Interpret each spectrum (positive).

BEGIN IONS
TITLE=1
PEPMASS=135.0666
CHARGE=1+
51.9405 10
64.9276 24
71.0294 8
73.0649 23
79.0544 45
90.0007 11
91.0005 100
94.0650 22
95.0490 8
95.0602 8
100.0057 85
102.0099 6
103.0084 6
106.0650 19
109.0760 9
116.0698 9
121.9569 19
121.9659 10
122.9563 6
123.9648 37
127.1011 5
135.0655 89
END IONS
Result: Best ion formula, uncertain: C6H7N4+. A better scan would help confirm this. Eluted at 514 s.

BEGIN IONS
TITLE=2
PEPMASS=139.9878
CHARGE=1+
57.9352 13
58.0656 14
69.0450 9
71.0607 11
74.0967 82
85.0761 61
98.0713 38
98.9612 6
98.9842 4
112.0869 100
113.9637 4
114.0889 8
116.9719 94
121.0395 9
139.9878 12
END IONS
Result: Unassigned. Eluted at 516 s.

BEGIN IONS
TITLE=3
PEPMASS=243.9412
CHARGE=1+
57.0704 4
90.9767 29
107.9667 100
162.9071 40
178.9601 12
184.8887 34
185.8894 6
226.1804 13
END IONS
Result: Reads as inorganic or metal-containing ion. Estimated probability 0.80. Eluted at 517 s.

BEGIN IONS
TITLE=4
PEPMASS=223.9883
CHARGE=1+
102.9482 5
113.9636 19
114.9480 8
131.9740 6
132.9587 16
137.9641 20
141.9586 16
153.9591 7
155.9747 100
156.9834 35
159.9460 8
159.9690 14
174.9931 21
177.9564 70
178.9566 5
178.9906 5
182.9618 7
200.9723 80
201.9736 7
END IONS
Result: Reads as inorganic or metal-containing ion. Estimated probability 0.80. Eluted at 517 s.

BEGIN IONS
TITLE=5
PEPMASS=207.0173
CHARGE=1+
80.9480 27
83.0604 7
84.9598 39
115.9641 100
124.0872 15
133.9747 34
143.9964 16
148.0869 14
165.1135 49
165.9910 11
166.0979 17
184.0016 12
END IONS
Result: Low-mass fragments fit 83.0604 C4H7N2+. Eluted at 517 s.

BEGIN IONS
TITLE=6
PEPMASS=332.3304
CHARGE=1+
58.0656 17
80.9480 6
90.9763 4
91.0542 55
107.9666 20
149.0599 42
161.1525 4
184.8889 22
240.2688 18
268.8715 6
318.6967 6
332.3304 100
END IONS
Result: Benzyl-dimethyl-tetradecylammonium, CCCCCCCCCCCCCC[N+](C)(C)Cc1ccccc1 or a close isomer (C23H42N, [M]+). Eluted at 517 s.

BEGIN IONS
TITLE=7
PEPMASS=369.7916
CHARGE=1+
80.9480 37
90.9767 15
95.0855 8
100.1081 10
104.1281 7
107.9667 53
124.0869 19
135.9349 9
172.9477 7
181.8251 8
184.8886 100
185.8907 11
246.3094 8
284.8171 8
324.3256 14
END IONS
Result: Reads as inorganic or metal-containing ion. Estimated probability 0.80. Eluted at 518 s.

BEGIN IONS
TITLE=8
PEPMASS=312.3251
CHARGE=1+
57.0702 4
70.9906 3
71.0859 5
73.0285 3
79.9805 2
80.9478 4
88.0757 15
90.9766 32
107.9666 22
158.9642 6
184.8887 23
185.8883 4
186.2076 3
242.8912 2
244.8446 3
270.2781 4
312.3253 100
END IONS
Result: Best ion formula, uncertain: C20H42NO+. Eluted at 518 s.

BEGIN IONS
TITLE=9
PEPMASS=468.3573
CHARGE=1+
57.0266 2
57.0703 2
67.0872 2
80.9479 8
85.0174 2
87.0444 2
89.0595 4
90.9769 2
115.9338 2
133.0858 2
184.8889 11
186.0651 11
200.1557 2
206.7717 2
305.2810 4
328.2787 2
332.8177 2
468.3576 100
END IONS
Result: Low-mass fragments fit 133.0858 C6H13O3+, 89.0595 C4H9O2+, 87.0444 C4H7O2+, 57.0703 C4H9+. Eluted at 519 s.

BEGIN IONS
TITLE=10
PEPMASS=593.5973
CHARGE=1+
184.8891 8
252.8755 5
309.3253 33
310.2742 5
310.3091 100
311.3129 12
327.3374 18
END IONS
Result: Composition C38H77N2O2+; not identified further. Eluted at 520 s.

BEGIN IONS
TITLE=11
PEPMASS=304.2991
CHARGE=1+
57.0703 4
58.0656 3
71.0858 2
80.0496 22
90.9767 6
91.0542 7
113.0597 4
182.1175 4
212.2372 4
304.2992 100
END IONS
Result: [M]+ of C21H38N; a weak lead is Benzododecinium, CCCCCCCCCCCC[N+](C)(C)Cc1ccccc1 or something close to it. Estimated probability 0.51. Eluted at 520 s.
Candidates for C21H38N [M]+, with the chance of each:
0.51 Benzododecinium, CCCCCCCCCCCC[N+](C)(C)Cc1ccccc1
0.10 Cetylpyridinium, CCCCCCCCCCCCCCCC[n+]1ccccc1
0.39 none of these
Assigned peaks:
304.2992: C21H38N+ precursor
212.2372: C14H30N+ loss of C7H8
91.0542: C7H7+
80.0496: C5H6N+
71.0858: C5H11+
58.0656: C3H8N+
57.0703: C4H9+

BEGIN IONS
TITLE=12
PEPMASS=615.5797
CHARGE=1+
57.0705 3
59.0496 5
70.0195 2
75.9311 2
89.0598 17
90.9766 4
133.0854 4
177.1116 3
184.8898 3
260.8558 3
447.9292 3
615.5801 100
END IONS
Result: [M+Na]+ of C38H76N2O2; probably CCCCCCCCCCCCCCCCCC(=O)NCCNC(=O)CCCCCCCCCCCCCCCCC or a near isomer. Class: Fatty Acyls. This ion alone may not settle the call. Estimated probability 0.71. Eluted at 521 s.
Assigned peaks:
615.5801: C38H76N2NaO2+ precursor
59.0496: C3H7O+
57.0705: C4H9+

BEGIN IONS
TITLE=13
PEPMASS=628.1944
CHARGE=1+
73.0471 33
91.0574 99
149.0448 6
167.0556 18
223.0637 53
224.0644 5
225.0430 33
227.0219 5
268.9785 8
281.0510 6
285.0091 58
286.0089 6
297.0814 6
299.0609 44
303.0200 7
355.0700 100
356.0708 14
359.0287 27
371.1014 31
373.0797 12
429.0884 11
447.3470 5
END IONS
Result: Reads as siloxane background ion. Estimated probability 0.95. Eluted at 521 s.

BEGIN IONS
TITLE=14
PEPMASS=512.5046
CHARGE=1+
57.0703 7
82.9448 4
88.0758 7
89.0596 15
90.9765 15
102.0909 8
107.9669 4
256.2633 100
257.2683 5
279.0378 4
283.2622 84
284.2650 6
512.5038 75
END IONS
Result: Composition C32H66NO3+; not identified further. A better scan would help confirm this. Estimated probability 0.91. Eluted at 524 s.
Assigned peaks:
512.5038: C32H66NO3+ precursor
283.2622: C18H35O2+
256.2633: C16H34NO+
57.0703: C4H9+

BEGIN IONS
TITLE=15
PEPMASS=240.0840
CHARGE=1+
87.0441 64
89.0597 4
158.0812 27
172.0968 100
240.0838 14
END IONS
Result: Best ion formula, uncertain: C9H15NNaO5+. This ion alone may not settle the call. Estimated probability 0.82. Eluted at 524 s.
Assigned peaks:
240.0838: C9H15NNaO5+ precursor
172.0968: C8H14NO3+ loss of CHNaO2
158.0812: C7H12NO3+ loss of C2H3NaO2
89.0597: C4H9O2+
87.0441: C4H7O2+

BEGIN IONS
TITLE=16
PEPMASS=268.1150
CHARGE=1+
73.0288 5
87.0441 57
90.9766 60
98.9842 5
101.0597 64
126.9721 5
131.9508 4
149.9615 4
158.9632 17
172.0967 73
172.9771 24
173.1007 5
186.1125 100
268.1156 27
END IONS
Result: Likely formula C11H19NO5 ([M+Na]+, ion C11H19NNaO5+). This ion alone may not settle the call. Estimated probability 0.73. Eluted at 526 s.
Assigned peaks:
268.1156: C11H19NNaO5+ precursor
186.1125: C9H16NO3+ loss of C2H3NaO2
172.0967: C8H14NO3+ loss of C3H5NaO2
101.0597: C5H9O2+
87.0441: C4H7O2+
73.0288: C3H5O2+

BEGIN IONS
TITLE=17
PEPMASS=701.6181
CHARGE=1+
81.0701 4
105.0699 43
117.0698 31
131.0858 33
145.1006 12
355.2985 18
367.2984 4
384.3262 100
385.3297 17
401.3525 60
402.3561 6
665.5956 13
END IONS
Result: [M+H]+ of C44H80N2O4; a weak lead is CCCCCCC(O)CCCCCCCCCCC(=O)NCc1cccc(CNC(=O)CCCCCCCCCCC(O)CCCCCC)c1 or something close to it. Class: Fatty Acyls. Estimated probability 0.52. Eluted at 528 s.
Candidates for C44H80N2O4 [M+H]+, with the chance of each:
0.52 CCCCCCC(O)CCCCCCCCCCC(=O)NCc1cccc(CNC(=O)CCCCCCCCCCC(O)CCCCCC)c1
0.48 none of these
Assigned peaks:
665.5956: C44H77N2O2+ loss of 2 H2O
401.3525: C26H45N2O+
384.3262: C26H42NO+
367.2984: C26H39O+
355.2985: C25H39O+
145.1006: C11H13+
131.0858: C10H11+
117.0698: C9H9+
105.0699: C8H9+
81.0701: C6H9+

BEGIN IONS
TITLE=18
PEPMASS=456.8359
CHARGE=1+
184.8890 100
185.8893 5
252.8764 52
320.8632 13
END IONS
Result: Reads as inorganic or metal-containing ion. Estimated probability 0.80. Eluted at 529 s.

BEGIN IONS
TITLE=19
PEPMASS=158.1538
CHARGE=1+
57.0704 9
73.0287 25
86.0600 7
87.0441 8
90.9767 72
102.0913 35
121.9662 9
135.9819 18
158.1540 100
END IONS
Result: Best ion formula, uncertain: C9H20NO+. Eluted at 529 s.

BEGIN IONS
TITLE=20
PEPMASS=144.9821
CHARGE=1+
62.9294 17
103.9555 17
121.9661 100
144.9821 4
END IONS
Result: Reads as inorganic or metal-containing ion. Estimated probability 0.80. Eluted at 531 s.

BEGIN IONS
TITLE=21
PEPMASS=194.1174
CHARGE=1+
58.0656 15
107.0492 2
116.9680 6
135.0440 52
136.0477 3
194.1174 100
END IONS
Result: Tentatively (4-carboxyphenyl)methyl-trimethylazanium, C[N+](C)(C)Cc1ccc(C(=O)O)cc1 (C11H16NO2, [M]+). Estimated probability 0.57. Eluted at 532 s.
Candidates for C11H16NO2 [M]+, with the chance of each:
0.57 (4-carboxyphenyl)methyl-trimethylazanium, C[N+](C)(C)Cc1ccc(C(=O)O)cc1
0.06 (3-carboxyphenyl)methyl-trimethylazanium, C[N+](C)(C)Cc1cccc(C(=O)O)c1
0.37 none of these
Assigned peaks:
194.1174: C11H16NO2+ precursor
135.0440: C8H7O2+ loss of C3H9N
107.0492: C7H7O+ loss of C4H9NO
58.0656: C3H8N+

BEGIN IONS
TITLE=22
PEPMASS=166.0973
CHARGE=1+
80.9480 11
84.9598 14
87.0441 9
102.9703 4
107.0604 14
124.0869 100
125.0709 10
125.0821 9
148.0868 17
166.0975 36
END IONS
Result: Likely formula C8H11N3O ([M+H]+, ion C8H12N3O+). Estimated probability 0.85. Eluted at 533 s.
Candidates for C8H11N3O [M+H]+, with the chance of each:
0.08 N-(2,4-diaminophenyl)acetamide, CC(=O)Nc1ccc(N)cc1N
0.05 CC(=O)Nc1cnc(C)nc1C (in silico)
0.03 N-(2,5-dimethylpyrimidin-4-yl)acetamide, CC(=O)Nc1nc(C)ncc1C (in silico)
0.84 none of these
Assigned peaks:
166.0975: C8H12N3O+ precursor
148.0868: C8H10N3+ loss of H2O
125.0709: C6H9N2O+ loss of C2H3N
124.0869: C6H10N3+ loss of C2H2O
107.0604: C6H7N2+ loss of C2H5NO

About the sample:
Organism: Mus musculus
MS platform: Q Exactive
Preparation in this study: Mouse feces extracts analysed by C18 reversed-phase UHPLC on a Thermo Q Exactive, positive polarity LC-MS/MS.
Sample metadata: material: feces; medium: high-fat diet; genotype: wild type
Study: SEED - Fpr1
